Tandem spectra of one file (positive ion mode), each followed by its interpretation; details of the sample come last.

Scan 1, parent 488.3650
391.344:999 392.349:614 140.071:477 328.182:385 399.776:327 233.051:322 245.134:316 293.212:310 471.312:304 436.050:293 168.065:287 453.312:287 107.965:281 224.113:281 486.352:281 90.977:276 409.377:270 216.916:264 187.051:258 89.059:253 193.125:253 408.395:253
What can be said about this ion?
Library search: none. Formula: undetermined. Losses from the precursor: HPO3 to 408.395. Small ions: 89.059 C4H9O2+. Possible markers: 89.059 (polyethylene glycol unit). Observed at 7.2 min.

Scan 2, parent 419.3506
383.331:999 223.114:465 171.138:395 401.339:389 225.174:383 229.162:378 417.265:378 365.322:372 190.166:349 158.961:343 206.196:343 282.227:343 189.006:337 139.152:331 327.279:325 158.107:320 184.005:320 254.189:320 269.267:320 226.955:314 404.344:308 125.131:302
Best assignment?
Tentative composition C27H47O3+. Some main peaks are unassigned, so the spectrum may be mixed. Observed at 8.6 min.

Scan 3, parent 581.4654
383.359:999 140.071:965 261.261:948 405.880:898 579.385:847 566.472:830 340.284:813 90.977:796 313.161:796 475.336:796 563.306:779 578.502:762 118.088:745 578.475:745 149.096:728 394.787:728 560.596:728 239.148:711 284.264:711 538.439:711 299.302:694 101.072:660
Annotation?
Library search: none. Formula: undetermined. Small ions: 101.072 C4H9N2O+. Observed at 8.4 min.

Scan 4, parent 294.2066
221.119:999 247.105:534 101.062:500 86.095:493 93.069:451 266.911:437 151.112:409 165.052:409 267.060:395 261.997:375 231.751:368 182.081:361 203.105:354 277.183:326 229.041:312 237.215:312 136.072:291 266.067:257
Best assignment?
Tentative composition C17H28NO3+. Some main peaks are unassigned, so the spectrum may be mixed. Observed at 1.9 min.

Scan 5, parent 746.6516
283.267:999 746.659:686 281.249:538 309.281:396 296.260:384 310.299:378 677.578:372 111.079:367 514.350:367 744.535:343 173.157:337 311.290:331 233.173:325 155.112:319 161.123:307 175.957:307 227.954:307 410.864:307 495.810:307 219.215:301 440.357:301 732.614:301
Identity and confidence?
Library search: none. Formula: undetermined. Observed at 9.8 min.

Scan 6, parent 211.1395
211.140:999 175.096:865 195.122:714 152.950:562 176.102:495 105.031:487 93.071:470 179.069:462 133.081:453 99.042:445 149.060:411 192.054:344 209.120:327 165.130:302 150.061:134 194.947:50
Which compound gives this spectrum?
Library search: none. Formula: undetermined. Losses from the precursor: H2O + NH3 to 176.102. Observed at 2.6 min.

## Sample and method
Sample origin: Homo sapiens
Acquired on: maXis
Study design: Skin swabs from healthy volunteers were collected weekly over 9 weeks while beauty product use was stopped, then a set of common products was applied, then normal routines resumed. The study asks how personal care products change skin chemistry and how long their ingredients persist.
Run details: method: C18 positive ESI, maXis Q-TOF; material: skin swab, Foot; time: week 9; treatment: personal products resumed; clinical group: healthy
Data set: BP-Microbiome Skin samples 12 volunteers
